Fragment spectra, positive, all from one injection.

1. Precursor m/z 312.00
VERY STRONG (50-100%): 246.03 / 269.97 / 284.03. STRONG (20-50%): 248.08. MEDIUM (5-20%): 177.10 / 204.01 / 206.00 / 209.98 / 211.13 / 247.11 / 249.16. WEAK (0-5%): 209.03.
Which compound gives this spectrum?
Reads as inorganic or metal-containing ion. A better scan would help confirm this. RT 56.3 min. Energy setting: 35.

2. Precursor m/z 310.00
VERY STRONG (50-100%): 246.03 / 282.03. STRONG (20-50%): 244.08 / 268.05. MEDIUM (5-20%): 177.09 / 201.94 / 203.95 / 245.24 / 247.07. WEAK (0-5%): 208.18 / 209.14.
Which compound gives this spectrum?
Reads as inorganic or metal-containing ion. A better scan would help confirm this. RT 56.3 min. Energy setting: 35.

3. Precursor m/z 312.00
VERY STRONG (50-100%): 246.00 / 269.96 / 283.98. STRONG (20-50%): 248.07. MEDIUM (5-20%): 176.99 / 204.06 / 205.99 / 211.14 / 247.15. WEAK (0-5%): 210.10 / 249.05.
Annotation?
Reads as inorganic or metal-containing ion. A better scan would help confirm this. RT 56.3 min. Energy setting: 35.

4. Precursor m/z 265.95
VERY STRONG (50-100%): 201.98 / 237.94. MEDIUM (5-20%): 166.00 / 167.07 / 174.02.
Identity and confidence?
Reads as inorganic or metal-containing ion. RT 56.3 min. Energy setting: 35.

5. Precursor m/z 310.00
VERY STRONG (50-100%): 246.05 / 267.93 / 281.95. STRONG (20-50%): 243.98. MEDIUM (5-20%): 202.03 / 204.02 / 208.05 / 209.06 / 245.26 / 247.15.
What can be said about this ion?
Reads as inorganic or metal-containing ion. A better scan would help confirm this. RT 56.3 min. Energy setting: 35.

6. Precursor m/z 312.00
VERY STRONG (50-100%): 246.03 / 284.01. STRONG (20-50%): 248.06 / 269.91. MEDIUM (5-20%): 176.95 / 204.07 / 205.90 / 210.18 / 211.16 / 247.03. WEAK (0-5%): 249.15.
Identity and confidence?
Reads as inorganic or metal-containing ion. A better scan would help confirm this. RT 56.2 min. Energy setting: 35.

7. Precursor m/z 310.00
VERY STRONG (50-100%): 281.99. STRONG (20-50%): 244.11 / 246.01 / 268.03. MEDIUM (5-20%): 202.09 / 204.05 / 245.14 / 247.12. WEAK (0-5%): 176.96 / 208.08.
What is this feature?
Reads as inorganic or metal-containing ion. A better scan would help confirm this. RT 56.2 min. Energy setting: 35.

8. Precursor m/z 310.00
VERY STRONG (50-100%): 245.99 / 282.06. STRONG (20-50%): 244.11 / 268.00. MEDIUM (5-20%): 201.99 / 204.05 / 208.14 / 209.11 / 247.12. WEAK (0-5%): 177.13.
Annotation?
Reads as inorganic or metal-containing ion. A better scan would help confirm this. RT 56.3 min. Energy setting: 35.

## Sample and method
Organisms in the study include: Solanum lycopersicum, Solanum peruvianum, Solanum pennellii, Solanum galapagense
Acquired on: LTQ-FT (Thermo Fisher Scientific)
This injection: organism: Solanum habrochaites; cultivar: LA1777; tissue: fruit
Dataset: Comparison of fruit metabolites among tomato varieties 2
